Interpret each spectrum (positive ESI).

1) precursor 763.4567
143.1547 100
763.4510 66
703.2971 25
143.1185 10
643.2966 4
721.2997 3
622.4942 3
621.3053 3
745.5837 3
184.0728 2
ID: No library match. Formula: undetermined. By mass alone: 143.1547 C8H19N2+, 143.1185 C7H15N2O+. It comes off at 282 s.

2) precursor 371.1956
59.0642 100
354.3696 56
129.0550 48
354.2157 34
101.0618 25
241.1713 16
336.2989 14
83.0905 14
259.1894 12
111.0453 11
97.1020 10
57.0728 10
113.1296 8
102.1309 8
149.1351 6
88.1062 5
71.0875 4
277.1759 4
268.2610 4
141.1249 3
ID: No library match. Formula: undetermined. By mass alone: 129.0550 C6H9O3+, 97.1020 C7H13+. It comes off at 291 s.

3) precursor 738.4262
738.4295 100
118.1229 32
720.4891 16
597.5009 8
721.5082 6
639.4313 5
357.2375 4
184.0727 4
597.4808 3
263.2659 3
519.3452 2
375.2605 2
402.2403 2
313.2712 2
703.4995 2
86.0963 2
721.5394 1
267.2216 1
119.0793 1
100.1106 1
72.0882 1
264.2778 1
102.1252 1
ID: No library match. Formula: undetermined. By mass alone: 118.1229 C6H16NO+, 86.0963 C5H12N+. It comes off at 295 s.

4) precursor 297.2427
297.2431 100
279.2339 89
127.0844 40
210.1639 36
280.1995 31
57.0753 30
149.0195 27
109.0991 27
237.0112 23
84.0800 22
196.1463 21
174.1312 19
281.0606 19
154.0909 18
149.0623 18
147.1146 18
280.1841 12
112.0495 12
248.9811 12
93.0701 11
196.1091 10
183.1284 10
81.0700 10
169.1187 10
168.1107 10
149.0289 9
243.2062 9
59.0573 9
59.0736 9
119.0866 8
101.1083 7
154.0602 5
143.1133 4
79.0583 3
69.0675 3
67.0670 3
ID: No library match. Formula: undetermined. Mass differences fit H2O to 279.2339. By mass alone: 93.0701 C7H9+, 84.0800 C5H10N+, 81.0700 C6H9+. Often a marker: 84.0800 (lysine or pipecolate immonium); isomers are possible. It comes off at 301 s.

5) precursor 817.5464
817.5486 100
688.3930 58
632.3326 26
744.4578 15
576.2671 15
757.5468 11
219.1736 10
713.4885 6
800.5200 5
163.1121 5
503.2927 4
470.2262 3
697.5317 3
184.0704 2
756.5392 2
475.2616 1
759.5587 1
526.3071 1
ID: Ion formula probably C48H73N4O7+. This scan alone may not settle the call. Confidence 0.67. It comes off at 303 s.
Annotated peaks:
- 163.1121 C11H15O+
- 219.1736 C15H23O+
- 470.2262 C25H32N3O6+
- 503.2927 C31H39N2O4+
- 632.3326 C36H46N3O7+
- 688.3930 C40H54N3O7+
- 697.5317 C46H69N2O3+
- 744.4578 C44H62N3O7+
- 800.5200 C48H70N3O7+
- 817.5486 precursor

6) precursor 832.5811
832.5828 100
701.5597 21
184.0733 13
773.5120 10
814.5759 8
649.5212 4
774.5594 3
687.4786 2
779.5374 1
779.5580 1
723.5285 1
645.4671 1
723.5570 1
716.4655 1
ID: A weak lead: PC 38:4, C46H84NO8P, [M+Na]+. This ion alone may not settle the call. Confidence 0.62. It comes off at 313 s.
Annotated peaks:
- 773.5120 C43H75NaO8P+
- 774.5594 C46H79O7P+•
- 814.5759 C46H82NNaO7P+
- 832.5828 precursor

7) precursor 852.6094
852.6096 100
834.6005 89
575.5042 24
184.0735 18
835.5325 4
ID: A weak lead: PC 40:5;O, C48H86NO9P, [M+H]+. This scan alone may not settle the call. Confidence 0.65. It comes off at 315 s.
Annotated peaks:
- 184.0735 C5H15NO4P+
- 575.5042 C37H67O4+
- 834.6005 C48H85NO8P+
- 852.6096 precursor

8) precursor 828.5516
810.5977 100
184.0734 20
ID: Ion formula probably C48H79NO8P+. It comes off at 319 s.

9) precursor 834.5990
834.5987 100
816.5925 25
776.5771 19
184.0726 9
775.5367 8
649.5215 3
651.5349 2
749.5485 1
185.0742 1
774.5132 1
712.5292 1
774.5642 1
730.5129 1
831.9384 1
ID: A weak lead: PC 40:6, C48H84NO8P, [M+H]+. Confidence 0.65. It comes off at 324 s.
Annotated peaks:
- 184.0726 C5H15NO4P+
- 649.5215 C43H69O4+
- 776.5771 C46H81O7P+•
- 816.5925 C48H83NO7P+
- 834.5987 precursor

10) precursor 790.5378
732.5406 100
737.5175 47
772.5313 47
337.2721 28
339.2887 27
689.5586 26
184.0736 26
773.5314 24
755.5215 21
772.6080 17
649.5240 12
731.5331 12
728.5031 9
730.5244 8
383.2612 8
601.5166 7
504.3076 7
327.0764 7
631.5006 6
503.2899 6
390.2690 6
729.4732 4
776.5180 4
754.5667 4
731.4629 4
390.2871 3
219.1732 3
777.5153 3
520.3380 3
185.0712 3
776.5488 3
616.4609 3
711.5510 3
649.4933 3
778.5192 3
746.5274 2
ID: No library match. Formula: undetermined. Mass differences fit H2O to 772.5313, C2H8NO4P to 649.5240. It comes off at 325 s.

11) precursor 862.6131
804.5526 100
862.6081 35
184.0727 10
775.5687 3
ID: A weak lead: Hex2Cer 34:2;O2, C46H85NO13, [M+H]+. The selected precursor is its M+2 isotope peak. Confidence 0.60. It comes off at 326 s.

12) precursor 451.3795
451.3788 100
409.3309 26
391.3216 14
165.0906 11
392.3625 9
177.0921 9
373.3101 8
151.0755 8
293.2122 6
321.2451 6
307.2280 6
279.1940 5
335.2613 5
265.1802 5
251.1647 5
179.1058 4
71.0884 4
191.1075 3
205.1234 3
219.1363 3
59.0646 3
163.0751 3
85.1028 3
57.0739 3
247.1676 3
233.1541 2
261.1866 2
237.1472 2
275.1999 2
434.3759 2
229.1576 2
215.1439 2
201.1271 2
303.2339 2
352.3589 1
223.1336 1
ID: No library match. Candidate ion formulas, none certain: C28H51O4+ 0.20. It comes off at 330 s.

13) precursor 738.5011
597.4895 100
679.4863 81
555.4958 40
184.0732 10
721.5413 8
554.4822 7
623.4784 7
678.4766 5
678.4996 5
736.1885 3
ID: Ion formula probably C41H73NO8P+. Confidence 0.57. It comes off at 336 s.
Annotated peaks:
- 184.0732 C5H15NO4P+
- 555.4958 C34H67O5+
- 597.4895 C39H65O4+
- 623.4784 C37H68O5P+

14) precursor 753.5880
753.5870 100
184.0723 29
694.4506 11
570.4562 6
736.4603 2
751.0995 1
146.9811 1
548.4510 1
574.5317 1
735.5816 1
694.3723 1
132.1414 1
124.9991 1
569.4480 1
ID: Ion formula probably C43H82N2O6P+. It comes off at 336 s.

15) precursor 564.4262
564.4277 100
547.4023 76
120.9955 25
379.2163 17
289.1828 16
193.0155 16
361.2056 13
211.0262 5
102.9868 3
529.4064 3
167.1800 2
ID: Tentatively Propanoic acid, 3,3'-sulfonylbis-, didodecyl ester, CCCCCCCCCCCCOC(=O)CCS(=O)(=O)CCC(=O)OCCCCCCCCCCCC or a related isomer (C30H58O6S, [M+NH4]+). Confidence 0.61. It comes off at 350 s.
Structure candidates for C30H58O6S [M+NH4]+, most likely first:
- Propanoic acid, 3,3'-sulfonylbis-, didodecyl ester, CCCCCCCCCCCCOC(=O)CCS(=O)(=O)CCC(=O)OCCCCCCCCCCCC 0.61
- something else 0.39
Annotated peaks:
- 120.9955 C3H5O3S+
- 289.1828 C15H29O3S+
- 379.2163 C18H35O6S+
- 547.4023 C30H59O6S+
- 564.4277 precursor

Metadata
Study design: Glioblastoma stem-like cells (GSC 8-11) were transduced with lentiviral shRNA against ACADM (two hairpins) or a scrambled control to see how lipid levels change when ACADM is knocked down. Each sample was split into four replicates for lipidomics.
This injection: run type: pooled QC
Project: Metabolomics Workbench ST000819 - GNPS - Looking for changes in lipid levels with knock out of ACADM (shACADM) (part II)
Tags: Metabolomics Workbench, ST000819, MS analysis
